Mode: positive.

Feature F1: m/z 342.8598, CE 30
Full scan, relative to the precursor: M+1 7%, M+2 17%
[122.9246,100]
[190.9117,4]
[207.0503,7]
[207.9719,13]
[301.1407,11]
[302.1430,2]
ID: Reads as inorganic or metal-containing ion. Observed at 1.4 min.

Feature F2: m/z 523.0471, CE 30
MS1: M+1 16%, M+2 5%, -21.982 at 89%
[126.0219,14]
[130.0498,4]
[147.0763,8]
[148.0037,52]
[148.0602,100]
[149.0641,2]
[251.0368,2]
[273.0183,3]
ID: Fragments with one fitting formula: 147.0763 C5H11N2O3+. Observed at 1.5 min.

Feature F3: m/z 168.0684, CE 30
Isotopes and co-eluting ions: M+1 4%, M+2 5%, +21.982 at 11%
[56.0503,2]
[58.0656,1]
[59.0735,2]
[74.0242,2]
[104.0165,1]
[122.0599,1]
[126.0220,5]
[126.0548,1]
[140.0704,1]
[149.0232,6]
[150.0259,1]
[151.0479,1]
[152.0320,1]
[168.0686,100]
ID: Neutral losses: C3H6 to 126.0220. Fragments with one fitting formula: 58.0656 C3H8N+. Observed at 1.5 min.

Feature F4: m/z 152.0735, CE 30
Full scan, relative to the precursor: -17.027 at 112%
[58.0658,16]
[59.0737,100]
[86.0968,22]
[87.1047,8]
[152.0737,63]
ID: Candidate ion formulas, none certain: C5H14NO2S+ (score 0.66, explains 71%). If C5H14NO2S+: peaks explained: 86.0968 C5H12N+, 58.0658 C3H8N+. Observed at 1.5 min.

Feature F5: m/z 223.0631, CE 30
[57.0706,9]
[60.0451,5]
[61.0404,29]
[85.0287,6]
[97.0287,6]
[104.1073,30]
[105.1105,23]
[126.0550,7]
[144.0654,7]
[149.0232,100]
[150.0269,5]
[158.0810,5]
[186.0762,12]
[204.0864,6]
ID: Fragments with one fitting formula: 144.0654 C6H10NO3+, 85.0287 C4H5O2+. Observed at 1.5 min.

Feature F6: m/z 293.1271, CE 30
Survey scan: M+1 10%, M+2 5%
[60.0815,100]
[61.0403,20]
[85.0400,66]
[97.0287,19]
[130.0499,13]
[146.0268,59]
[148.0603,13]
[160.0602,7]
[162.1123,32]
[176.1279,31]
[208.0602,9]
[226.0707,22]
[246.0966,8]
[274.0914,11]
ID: Fragments with one fitting formula: 130.0499 C5H8NO3+, 97.0287 C5H5O2+, 85.0400 C3H5N2O+, 60.0815 C3H10N+. Candidate ion formulas, none certain: C10H21N4O4S+ (score 0.25, explains 84%). Observed at 1.6 min.

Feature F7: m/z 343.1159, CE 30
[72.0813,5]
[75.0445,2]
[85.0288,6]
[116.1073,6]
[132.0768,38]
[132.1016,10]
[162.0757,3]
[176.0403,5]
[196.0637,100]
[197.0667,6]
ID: Fragments with one fitting formula: 116.1073 C6H14NO+, 85.0288 C4H5O2+, 72.0813 C4H10N+. Observed at 1.6 min.

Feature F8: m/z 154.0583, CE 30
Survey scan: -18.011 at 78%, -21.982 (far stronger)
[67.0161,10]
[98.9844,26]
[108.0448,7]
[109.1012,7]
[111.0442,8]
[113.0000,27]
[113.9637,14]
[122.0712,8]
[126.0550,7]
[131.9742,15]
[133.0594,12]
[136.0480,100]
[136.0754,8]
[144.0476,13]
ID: Tentatively Creatine, CN(CC(=O)O)C(=N)N (C4H9N3O2, [M+Na]+). The call may need more than this one scan. Observed at 1.6 min.
Peaks:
- 136.0480 C4H7N3NaO+ loss of H2O
- 67.0161 C2H4NaO+ loss of C2H5N3O
Structure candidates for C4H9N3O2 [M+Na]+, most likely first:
- 0.52 Creatine, CN(CC(=O)O)C(=N)N
- 0.03 2-carbamimidamidopropanoic acid, CC(NC(=N)N)C(=O)O
- 0.45 other

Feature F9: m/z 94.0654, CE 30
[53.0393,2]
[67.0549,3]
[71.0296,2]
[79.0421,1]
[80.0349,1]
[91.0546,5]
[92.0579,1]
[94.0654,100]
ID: Tentative composition C6H8N+. Observed at 1.7 min.

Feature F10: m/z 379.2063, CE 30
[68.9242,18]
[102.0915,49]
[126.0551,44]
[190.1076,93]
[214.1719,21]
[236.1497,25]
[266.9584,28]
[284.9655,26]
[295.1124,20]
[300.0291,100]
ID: Possibly a dimer of the ion at 190.1076. Fragments with one fitting formula: 126.0551 C6H8NO2+, 102.0915 C5H12NO+. Observed at 1.7 min.

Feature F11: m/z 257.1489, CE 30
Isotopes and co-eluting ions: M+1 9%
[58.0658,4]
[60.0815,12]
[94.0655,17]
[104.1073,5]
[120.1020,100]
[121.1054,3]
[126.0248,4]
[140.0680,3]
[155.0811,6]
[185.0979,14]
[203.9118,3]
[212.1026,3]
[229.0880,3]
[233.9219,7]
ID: Tentative composition C12H21N2O4+. This ion alone may not settle the call. Observed at 1.7 min.
Peaks:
- 155.0811 C7H11N2O2+
- 120.1020 C5H14NO2+
- 104.1073 C5H14NO+
- 94.0655 C6H8N+
- 60.0815 C3H10N+
- 58.0658 C3H8N+

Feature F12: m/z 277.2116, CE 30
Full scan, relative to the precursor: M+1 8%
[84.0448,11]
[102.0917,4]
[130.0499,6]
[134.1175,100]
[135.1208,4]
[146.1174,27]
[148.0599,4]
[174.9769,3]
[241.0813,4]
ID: Tentative composition C13H29N2O4+. Observed at 1.7 min.
Peaks:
- 148.0599 C5H10NO4+
- 146.1174 C7H16NO2+
- 134.1175 C6H16NO2+
- 130.0499 C5H8NO3+
- 102.0917 C5H12NO+
- 84.0448 C4H6NO+

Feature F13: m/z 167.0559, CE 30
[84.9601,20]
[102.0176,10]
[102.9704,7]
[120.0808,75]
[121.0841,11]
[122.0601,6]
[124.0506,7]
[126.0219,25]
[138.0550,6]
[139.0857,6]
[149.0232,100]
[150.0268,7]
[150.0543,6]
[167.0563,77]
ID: C6H7N4O2+; most likely C6H6N4O2 as [M+H]+. No structure assigned. The spectrum may be mixed. Observed at 1.8 min.

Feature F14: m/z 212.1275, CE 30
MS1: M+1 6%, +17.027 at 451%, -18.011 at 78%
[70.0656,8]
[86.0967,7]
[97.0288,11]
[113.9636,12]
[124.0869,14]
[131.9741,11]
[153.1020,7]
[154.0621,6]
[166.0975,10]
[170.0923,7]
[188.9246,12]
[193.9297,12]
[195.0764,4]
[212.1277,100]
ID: Tentative composition C11H18NO3+. This ion alone may not settle the call. Observed at 1.9 min.

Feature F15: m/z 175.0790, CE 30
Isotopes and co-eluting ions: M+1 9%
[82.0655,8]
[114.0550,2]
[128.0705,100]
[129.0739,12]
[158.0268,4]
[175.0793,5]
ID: C7H12NO4+; most likely C7H11NO4 as [M+H]+. No structure assigned. The selected precursor is its M+1 isotope peak. Observed at 2.0 min.

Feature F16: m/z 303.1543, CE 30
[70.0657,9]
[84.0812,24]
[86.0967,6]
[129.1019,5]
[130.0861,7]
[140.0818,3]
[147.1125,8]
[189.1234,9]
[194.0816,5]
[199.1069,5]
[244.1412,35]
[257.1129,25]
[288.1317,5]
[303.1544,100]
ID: Tentative composition C13H23N2O6+. This ion alone may not settle the call. Observed at 2.1 min.
Peaks:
- 303.1544 C13H23N2O6+ (precursor)
- 288.1317 C12H20N2O6+•
- 257.1129 C11H17N2O5+ loss of C2H6O
- 194.0816 C10H12NO3+
- 189.1234 C8H17N2O3+
- 147.1125 C6H15N2O2+
- 130.0861 C6H12NO2+
- 129.1019 C6H13N2O+
- 86.0967 C5H12N+
- 84.0812 C5H10N+
- 70.0657 C4H8N+

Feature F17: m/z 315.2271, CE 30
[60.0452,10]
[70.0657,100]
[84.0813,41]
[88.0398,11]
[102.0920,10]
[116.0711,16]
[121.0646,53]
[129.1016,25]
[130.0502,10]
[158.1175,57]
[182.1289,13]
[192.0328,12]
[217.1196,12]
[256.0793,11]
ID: Tentative composition C16H31N2O4+. Observed at 2.1 min.
Peaks:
- 217.1196 C9H17N2O4+ loss of C7H14
- 158.1175 C8H16NO2+
- 130.0502 C5H8NO3+
- 129.1016 C6H13N2O+
- 121.0646 C8H9O+
- 116.0711 C5H10NO2+
- 102.0920 C5H12NO+
- 88.0398 C3H6NO2+
- 84.0813 C5H10N+
- 70.0657 C4H8N+
- 60.0452 C2H6NO+

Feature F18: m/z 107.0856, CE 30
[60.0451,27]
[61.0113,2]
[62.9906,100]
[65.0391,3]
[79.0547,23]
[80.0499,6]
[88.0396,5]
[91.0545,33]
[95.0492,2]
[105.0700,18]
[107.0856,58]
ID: The ion is C8H11+. The spectrum may be mixed. Observed at 2.2 min.

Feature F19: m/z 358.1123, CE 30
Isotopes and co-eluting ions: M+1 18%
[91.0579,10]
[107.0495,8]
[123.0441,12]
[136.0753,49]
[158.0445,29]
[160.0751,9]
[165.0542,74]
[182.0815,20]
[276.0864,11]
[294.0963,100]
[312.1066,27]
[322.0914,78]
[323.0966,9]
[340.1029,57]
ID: C15H20NO9+; most likely C15H19NO9 as [M+H]+. No structure assigned. Observed at 2.4 min.
Peaks:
- 340.1029 C15H18NO8+ loss of H2O
- 276.0864 C14H14NO5+ loss of CH6O4
- 182.0815 C9H12NO3+
- 165.0542 C9H9O3+
- 160.0751 C10H10NO+
- 158.0445 C6H8NO4+
- 136.0753 C8H10NO+
- 123.0441 C7H7O2+
- 107.0495 C7H7O+
Structure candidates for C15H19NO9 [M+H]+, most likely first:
- 0.16 O=C(O)C(Cc1ccc(O)cc1)NC(=O)C1OC(O)C(O)C(O)C1O (in silico)
- 0.84 other

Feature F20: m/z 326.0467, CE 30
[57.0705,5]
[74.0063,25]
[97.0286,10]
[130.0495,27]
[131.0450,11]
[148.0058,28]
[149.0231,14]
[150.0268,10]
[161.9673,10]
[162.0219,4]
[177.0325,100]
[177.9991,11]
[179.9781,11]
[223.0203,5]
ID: Candidate ion formulas, none certain: C9H16N3O6S2+ (score 0.50, explains 71%). The first would be C9H15N3O6S2 as [M+H]+. If C9H16N3O6S2+: fragments: 223.0203 C6H11N2O3S2+, 179.9781 C4H6NO3S2+, 177.9991 C5H8NO2S2+, 177.0325 C5H9N2O3S+, 161.9673 C4H4NO2S2+, 149.0231 C8H5O3+, 148.0058 C4H6NO3S+, 131.0450 C4H7N2O3+, 130.0495 C5H8NO3+, 97.0286 C5H5O2+, 74.0063 C2H4NS+, 57.0705 C4H9+. Observed at 2.5 min.

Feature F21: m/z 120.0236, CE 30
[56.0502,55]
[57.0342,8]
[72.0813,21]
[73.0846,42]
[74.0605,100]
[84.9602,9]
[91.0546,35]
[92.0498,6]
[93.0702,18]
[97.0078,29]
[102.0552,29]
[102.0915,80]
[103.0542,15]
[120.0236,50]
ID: Fragments with one fitting formula: 57.0342 C3H5O+. The spectrum may be mixed. Observed at 2.5 min.

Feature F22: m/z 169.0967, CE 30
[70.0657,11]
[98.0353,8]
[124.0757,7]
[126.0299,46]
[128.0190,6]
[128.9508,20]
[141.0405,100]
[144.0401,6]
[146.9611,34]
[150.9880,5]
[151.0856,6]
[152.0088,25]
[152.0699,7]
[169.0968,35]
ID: Tentative composition C8H13N2O2+. The spectrum may be mixed. Observed at 2.5 min.

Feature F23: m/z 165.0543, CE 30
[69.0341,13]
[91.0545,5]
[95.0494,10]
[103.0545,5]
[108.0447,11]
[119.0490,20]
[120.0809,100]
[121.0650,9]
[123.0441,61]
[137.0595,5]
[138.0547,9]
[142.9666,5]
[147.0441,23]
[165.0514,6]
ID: Neutral losses: C2H2O to 123.0441. Fragments with one fitting formula: 123.0441 C7H7O2+, 121.0650 C8H9O+, 108.0447 C6H6NO+, 95.0494 C6H7O+, 91.0545 C7H7+, 69.0341 C4H5O+. The spectrum may be mixed. Observed at 3.4 min.

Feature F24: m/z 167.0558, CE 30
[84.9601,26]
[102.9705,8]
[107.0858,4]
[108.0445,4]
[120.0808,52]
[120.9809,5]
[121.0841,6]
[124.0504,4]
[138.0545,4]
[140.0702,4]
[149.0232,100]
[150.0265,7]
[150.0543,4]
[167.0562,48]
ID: C6H7N4O2+; most likely C6H6N4O2 as [M+H]+. No structure assigned. The spectrum may be mixed. Observed at 3.9 min.
Peaks:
- 167.0562 C6H7N4O2+ (precursor)
- 124.0504 C5H6N3O+ loss of HNCO
Structure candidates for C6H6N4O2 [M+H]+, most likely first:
- 0.05 9-Methylxanthine, Cn1cnc2c(=O)[nH]c(=O)[nH]c21
- 0.05 3-Methylxanthine, Cn1c(=O)[nH]c(=O)c2[nH]cnc21
- 0.04 7-methylxanthine, Cn1cnc2nc(O)nc(O)c21
- 0.86 other

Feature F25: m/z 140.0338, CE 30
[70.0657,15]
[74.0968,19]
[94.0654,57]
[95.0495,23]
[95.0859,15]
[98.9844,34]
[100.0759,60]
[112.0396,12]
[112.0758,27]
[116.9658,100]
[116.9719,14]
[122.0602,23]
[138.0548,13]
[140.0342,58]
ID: C6H6NO3+; most likely C6H5NO3 as [M+H]+. No structure assigned. Much of the strong signal is not assigned to this ion. The spectrum may be mixed. Observed at 4.1 min.

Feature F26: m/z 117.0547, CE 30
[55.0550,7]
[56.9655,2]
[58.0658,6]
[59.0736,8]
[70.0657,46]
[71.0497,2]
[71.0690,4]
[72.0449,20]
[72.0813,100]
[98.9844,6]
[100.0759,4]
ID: Fragments with one fitting formula: 72.0449 C3H6NO+. The spectrum may be mixed. Observed at 4.7 min.

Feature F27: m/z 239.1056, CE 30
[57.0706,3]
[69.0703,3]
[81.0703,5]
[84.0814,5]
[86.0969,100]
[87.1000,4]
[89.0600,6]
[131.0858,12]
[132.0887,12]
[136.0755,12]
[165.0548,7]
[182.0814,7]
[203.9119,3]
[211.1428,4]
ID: C8H19N2O4S+; most likely C8H18N2O4S as [M+H]+. No structure assigned. A better scan would help confirm this. Observed at 4.9 min.
Peaks:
- 136.0755 C8H10NO+
- 89.0600 C4H9O2+
- 86.0969 C5H12N+
- 84.0814 C5H10N+
- 81.0703 C6H9+

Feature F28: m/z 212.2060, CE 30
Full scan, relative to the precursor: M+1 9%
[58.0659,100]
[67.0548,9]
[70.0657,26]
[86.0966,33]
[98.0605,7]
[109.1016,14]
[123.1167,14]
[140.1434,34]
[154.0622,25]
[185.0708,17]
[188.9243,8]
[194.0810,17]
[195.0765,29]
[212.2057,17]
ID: No annotation. Observed at 5.2 min.

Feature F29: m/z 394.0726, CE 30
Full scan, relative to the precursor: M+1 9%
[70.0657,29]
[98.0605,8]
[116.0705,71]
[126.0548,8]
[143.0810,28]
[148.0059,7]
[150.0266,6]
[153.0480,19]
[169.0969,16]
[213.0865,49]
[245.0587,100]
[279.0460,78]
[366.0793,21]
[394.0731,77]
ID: Tentative composition C13H20N3O7S2+. This ion alone may not settle the call. Observed at 5.3 min.
Peaks:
- 394.0731 C13H20N3O7S2+ (precursor)
- 366.0793 C12H20N3O6S2+ loss of CO
- 245.0587 C9H13N2O4S+
- 213.0865 C9H13N2O4+
- 169.0969 C8H13N2O2+
- 153.0480 C7H9N2S+
- 148.0059 C4H6NO3S+
- 143.0810 C6H11N2O2+
- 126.0548 C6H8NO2+
- 116.0705 C5H10NO2+
- 98.0605 C5H8NO+
- 70.0657 C4H8N+

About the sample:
Species: Mus musculus
Mass spectrometer: Thermo Q Exactive Orbitrap
Run details: treatment: unilateral ischemia-reperfusion (UIR); method: positive mode; time: day 21 after surgery; strain: C57BL/6; material: kidney; chromatography: Reversed phase; ACQUITY UPLC® HSS T3 column
Study: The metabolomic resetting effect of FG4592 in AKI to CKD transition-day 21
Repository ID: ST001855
